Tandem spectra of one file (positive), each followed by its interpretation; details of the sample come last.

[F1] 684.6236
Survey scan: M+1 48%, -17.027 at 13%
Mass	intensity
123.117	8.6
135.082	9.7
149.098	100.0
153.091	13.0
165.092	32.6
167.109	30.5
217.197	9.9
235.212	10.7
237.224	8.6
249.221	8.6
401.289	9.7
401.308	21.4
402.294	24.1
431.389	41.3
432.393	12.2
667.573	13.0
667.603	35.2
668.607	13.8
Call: Neutral losses: NH3 to 667.603. Fragments with one fitting formula: 123.117 C9H15+. No confident formula. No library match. RT 485 s. CE 20.

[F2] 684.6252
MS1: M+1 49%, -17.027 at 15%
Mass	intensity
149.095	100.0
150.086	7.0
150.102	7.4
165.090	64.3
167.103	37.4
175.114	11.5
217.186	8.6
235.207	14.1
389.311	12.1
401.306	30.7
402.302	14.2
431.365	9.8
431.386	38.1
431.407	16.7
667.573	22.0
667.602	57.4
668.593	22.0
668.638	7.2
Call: Neutral losses: NH3 to 667.602. Tentative formulas, best first: C40H82N3O5+, score 0.23. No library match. RT 487 s. CE 20.

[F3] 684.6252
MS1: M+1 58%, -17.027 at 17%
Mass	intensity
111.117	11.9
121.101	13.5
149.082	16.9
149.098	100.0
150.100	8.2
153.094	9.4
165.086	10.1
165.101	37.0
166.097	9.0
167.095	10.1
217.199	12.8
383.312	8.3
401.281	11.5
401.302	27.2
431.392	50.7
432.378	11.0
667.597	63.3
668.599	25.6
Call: Neutral losses: NH3 to 667.597. Fragments with one fitting formula: 111.117 C8H15+. No confident formula. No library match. RT 489 s. CE 20.

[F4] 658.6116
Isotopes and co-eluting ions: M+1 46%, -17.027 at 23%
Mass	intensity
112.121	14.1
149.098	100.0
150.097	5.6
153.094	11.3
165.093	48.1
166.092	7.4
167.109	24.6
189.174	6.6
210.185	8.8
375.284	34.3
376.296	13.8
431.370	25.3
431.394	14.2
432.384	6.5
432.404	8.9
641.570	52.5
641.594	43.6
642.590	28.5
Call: Ion formula C43H80NO3+; adduct and structure open. A better scan would help confirm this. RT 484 s. CE 20.

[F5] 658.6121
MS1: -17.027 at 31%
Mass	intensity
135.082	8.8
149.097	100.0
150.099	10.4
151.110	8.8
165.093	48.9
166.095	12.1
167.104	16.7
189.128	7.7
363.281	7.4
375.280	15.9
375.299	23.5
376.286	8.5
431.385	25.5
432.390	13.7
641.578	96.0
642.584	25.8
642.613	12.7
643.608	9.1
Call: Likely formula C43H76O3 ([M+NH4]+, ion C43H80NO3+). RT 485 s. CE 20.

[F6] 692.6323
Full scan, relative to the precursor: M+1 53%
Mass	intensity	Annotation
121.100	3.3
123.116	3.3
133.106	3.6
135.118	6.6	C10H15+
147.109	3.3
147.117	10.8	C11H15+
149.131	4.7	C11H17+
161.134	10.9	C12H17+
175.148	6.6	C13H19+
201.164	6.0	C15H21+
203.180	5.2	C15H23+
217.201	3.7
243.212	6.1	C18H27+
257.226	4.2	C19H29+
261.259	4.1	C19H33+
302.239	6.1
397.385	100.0	C29H49+
398.387	27.0
Call: Likely formula C47H78O2 ([M+NH4]+, ion C47H82NO2+). Class: Steroids and steroid derivatives. A better scan would help confirm this. Confidence 0.90. RT 537 s. CE 20.
Possible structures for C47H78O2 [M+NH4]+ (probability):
  SE 29:1/18:3, CCC=CCC=CCC=CCCCCCCCC(=O)OC1CCC2(C)C(=CCC3C2CCC2(C)C(C(C)CCC(CC)C(C)C)CCC32)C1: 19%
  CCCCCC=CCC=CCC=CCCCCC(=O)OC1CCC2(C)C(=CCC3C2CCC2(C)C(C(C)CCC(CC)C(C)C)CCC32)C1: 12%
  CCC=CCC=CCC=CCCCCCCCCC(=O)OC1CCC2(C)C(=CCC3C2CCC2(C)C(C(C)CCC(C)C(C)C)CCC32)C1: 7%
  not listed: 62%

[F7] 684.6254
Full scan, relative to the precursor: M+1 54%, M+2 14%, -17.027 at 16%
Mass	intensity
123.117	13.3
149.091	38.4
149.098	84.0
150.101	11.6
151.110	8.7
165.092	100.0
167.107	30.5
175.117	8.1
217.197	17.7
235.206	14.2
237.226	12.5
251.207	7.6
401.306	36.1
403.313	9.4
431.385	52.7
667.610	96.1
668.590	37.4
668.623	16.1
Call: Fragments with one fitting formula: 149.091 C5H13N2O3+, 123.117 C9H15+. No confident formula. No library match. RT 487 s. CE 20.

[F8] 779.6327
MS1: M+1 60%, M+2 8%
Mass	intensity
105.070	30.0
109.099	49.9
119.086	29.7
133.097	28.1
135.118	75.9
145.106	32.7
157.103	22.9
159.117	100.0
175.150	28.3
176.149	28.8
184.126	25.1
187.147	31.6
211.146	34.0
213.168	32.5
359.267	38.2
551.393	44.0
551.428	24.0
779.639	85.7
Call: Fragments with one fitting formula: 159.117 C12H15+, 135.118 C10H15+. No confident formula. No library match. RT 499 s. CE 20.

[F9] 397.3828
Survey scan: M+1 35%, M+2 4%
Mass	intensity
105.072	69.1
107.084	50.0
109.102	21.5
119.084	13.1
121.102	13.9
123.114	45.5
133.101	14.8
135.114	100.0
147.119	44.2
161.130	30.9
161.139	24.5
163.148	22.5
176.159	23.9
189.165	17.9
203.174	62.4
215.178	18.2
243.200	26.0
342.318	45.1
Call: Tentative composition C29H49+. Possibly formed in the source. Much of the strong signal is not assigned to this ion. RT 537 s. CE 20.

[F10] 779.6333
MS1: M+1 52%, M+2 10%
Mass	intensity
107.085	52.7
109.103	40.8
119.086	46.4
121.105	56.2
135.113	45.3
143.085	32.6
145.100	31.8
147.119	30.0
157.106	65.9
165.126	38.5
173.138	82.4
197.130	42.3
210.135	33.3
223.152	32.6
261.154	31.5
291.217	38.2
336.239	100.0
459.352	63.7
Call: Fragments with one fitting formula: 119.086 C9H11+, 109.103 C8H13+. No confident formula. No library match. RT 498 s. CE 20.

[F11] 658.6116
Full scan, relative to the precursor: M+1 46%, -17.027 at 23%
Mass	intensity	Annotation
107.090	3.6
149.095	100.0	C10H13O+
151.117	3.9
153.089	6.6	C9H13O2+
153.095	16.2
154.096	6.0
157.096	4.9
165.091	37.1	C10H13O2+
166.095	5.7
167.095	8.7
167.109	18.1
168.113	6.2
375.294	30.9	C24H39O3+
376.288	4.4	C23H38NO3+
431.394	33.1
641.559	8.1
641.596	47.5
642.589	23.0	C42H76NO3+ (CH4 lost)
Call: Ion formula C43H80NO3+; adduct and structure open. A better scan would help confirm this. Confidence 0.98. RT 484 s. CE 20.

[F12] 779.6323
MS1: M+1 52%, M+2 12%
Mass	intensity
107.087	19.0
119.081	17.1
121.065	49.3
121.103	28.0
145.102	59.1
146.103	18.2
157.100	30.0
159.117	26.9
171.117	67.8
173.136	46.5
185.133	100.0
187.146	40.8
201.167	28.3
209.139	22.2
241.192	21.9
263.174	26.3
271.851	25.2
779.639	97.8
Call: Fragments with one fitting formula: 107.087 C8H11+. No confident formula. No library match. RT 501 s. CE 20.

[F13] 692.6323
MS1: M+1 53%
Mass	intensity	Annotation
109.103	6.1	C8H13+
135.116	10.9	C10H15+
147.113	7.5
147.125	6.7
161.129	10.8
161.139	5.7
163.151	3.9
175.141	4.1
175.152	4.0
215.183	4.9
217.190	4.0
243.215	12.7
257.232	5.2
315.300	4.7
397.342	5.0
397.382	100.0	C29H49+
398.384	35.8
399.396	5.9	C29H51+
Call: [M+NH4]+ of C47H78O2: SE 29:1/18:3, CCC=CCC=CCC=CCCCCCCCC(=O)OC1CCC2(C)C(=CCC3C2CCC2(C)C(C(C)CCC(CC)C(C)C)CCC32)C1, or an isomer much like it. Class: Steroids and steroid derivatives. A better scan would help confirm this. Confidence 0.93. RT 537 s. CE 20.
Possible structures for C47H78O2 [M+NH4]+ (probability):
  SE 29:1/18:3, CCC=CCC=CCC=CCCCCCCCC(=O)OC1CCC2(C)C(=CCC3C2CCC2(C)C(C(C)CCC(CC)C(C)C)CCC32)C1: 26%
  CCCCCC=CCC=CCC=CCCCCC(=O)OC1CCC2(C)C(=CCC3C2CCC2(C)C(C(C)CCC(CC)C(C)C)CCC32)C1: 9%
  CCC=CCC=CCC=CCCCCCCCCC(=O)OC1CCC2(C)C(=CCC3C2CCC2(C)C(C(C)CCC(C)C(C)C)CCC32)C1: 4%
  not listed: 61%

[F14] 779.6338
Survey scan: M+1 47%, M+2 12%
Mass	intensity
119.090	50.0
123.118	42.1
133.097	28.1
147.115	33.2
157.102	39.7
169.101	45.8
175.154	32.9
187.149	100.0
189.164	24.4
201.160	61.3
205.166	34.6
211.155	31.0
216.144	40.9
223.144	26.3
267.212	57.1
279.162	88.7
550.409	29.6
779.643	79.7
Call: Fragments with one fitting formula: 157.102 C12H13+, 123.118 C9H15+. No confident formula. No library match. RT 493 s. CE 20.

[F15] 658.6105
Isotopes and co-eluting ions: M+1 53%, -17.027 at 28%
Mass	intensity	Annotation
121.101	6.8
149.097	100.0	C10H13O+
152.114	5.9
153.087	10.7
165.079	25.4
165.093	42.8
167.104	5.9
170.111	12.9
363.281	4.5
375.290	22.6	C24H39O3+
376.285	7.8	C23H38NO3+
413.375	4.7	C29H49O+
431.386	27.0	C29H51O2+
641.578	48.7
641.605	18.1
642.563	12.5
642.587	17.3	C42H76NO3+ (CH4 lost)
643.595	7.3
Call: Ion formula C43H80NO3+; adduct and structure open. A better scan would help confirm this. Confidence 0.96. RT 486 s. CE 20.

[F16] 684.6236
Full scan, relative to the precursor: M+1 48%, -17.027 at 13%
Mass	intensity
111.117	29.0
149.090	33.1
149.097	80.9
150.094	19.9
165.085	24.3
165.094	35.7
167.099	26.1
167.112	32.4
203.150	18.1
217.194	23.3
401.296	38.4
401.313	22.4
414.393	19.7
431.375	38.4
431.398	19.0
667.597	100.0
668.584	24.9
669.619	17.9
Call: Neutral losses: NH3 to 667.597. Fragments with one fitting formula: 111.117 C8H15+. No confident formula. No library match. RT 486 s. CE 20.

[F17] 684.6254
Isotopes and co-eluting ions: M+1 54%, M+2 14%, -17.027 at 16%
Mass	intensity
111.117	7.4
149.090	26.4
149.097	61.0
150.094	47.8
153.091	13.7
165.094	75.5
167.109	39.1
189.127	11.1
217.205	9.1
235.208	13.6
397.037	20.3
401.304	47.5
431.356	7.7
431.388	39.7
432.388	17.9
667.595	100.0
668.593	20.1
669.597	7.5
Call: Neutral losses: NH3 to 667.595. Fragments with one fitting formula: 111.117 C8H15+. No confident formula. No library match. RT 487 s. CE 20.

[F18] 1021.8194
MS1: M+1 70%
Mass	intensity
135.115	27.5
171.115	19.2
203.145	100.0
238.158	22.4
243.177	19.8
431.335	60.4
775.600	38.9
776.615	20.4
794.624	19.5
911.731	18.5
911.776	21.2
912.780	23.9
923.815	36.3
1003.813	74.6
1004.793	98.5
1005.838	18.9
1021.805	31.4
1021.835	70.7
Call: Neutral losses: NH3 to 1004.793, H2O to 1003.813. No confident formula. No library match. RT 537 s. CE 20.

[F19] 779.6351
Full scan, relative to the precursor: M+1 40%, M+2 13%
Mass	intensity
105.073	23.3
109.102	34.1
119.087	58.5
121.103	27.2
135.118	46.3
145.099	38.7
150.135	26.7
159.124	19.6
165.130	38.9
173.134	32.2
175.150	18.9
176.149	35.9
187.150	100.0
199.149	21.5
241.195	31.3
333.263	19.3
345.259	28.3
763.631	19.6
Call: Fragments with one fitting formula: 135.118 C10H15+, 109.102 C8H13+. No confident formula. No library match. RT 496 s. CE 20.

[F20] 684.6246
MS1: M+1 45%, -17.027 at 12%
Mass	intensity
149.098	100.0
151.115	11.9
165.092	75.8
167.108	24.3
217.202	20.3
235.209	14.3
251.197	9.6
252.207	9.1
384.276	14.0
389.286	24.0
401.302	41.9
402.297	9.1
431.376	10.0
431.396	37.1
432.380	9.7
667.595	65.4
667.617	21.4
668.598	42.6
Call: Neutral losses: NH3 to 667.595. Tentative formulas, best first: C40H82N3O5+, score 0.30. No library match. RT 488 s. CE 20.

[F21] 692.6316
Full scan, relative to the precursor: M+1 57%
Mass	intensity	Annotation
109.108	2.4
111.117	2.7
121.106	4.4
123.117	3.5
135.112	4.1
135.121	2.5
147.114	4.0
147.123	6.2
149.134	5.1	C11H17+
161.131	13.4	C12H17+
175.137	3.0
175.806	2.4
189.157	4.5
229.198	2.4
243.212	6.9	C18H27+
397.385	100.0	C29H49+
398.366	6.2
398.390	19.3
Call: Likely formula C47H78O2 ([M+NH4]+, ion C47H82NO2+). Class: Steroids and steroid derivatives. Confidence 0.97. RT 536 s. CE 20.
Possible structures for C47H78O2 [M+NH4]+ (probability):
  SE 29:1/18:3, CCC=CCC=CCC=CCCCCCCCC(=O)OC1CCC2(C)C(=CCC3C2CCC2(C)C(C(C)CCC(CC)C(C)C)CCC32)C1: 22%
  CCCCCC=CCC=CCC=CCCCCC(=O)OC1CCC2(C)C(=CCC3C2CCC2(C)C(C(C)CCC(CC)C(C)C)CCC32)C1: 13%
  CCC=CCC=CCC=CCCCCCCCCC(=O)OC1CCC2(C)C(=CCC3C2CCC2(C)C(C(C)CCC(C)C(C)C)CCC32)C1: 7%
  not listed: 58%

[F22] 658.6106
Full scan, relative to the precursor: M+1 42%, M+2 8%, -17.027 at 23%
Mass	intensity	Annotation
125.135	11.7
135.088	13.6
149.095	100.0	C10H13O+
149.103	44.2
150.102	16.8
153.096	9.7
165.076	8.4
165.092	51.2	C10H13O2+
167.111	26.4
209.193	8.2
375.285	28.5	C24H39O3+
376.296	9.9
431.379	26.0
432.402	11.7
641.573	25.9
641.599	40.3
642.576	31.6	C42H76NO3+ (CH4 lost)
642.612	8.0
Call: Ion formula C43H80NO3+; adduct and structure open. A better scan would help confirm this. Confidence 0.96. RT 483 s. CE 20.

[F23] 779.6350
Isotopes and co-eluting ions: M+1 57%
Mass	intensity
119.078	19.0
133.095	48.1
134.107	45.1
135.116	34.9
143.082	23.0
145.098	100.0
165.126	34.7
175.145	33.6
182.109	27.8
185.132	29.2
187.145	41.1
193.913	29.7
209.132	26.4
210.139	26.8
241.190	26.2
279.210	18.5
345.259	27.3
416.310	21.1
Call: Fragments with one fitting formula: 133.095 C5H13N2O2+. No confident formula. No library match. RT 500 s. CE 20.

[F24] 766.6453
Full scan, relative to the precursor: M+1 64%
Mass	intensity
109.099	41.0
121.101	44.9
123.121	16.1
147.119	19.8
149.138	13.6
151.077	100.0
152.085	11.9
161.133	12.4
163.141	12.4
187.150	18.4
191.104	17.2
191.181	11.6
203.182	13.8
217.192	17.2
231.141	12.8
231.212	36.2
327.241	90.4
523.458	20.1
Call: Tentative composition C53H84NO2+. A better scan would help confirm this. Much of the strong signal is not assigned to this ion. RT 476 s. CE 20.

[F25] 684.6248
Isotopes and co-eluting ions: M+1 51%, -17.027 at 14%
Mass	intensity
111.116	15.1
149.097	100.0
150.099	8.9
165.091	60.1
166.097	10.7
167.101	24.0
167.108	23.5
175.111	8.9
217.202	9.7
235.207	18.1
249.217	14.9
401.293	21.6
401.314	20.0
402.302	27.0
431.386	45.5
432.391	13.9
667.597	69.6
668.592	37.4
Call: Neutral losses: NH3 to 667.597. Fragments with one fitting formula: 111.116 C8H15+. Tentative formulas, best first: C40H82N3O5+, score 0.35. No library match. RT 488 s. CE 20.

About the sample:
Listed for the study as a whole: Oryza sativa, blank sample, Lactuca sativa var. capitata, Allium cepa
Instrument: Waters Xevo G2 Q-Tof
Sample metadata: organism: Diospyros kaki; tissue: pericarp
Data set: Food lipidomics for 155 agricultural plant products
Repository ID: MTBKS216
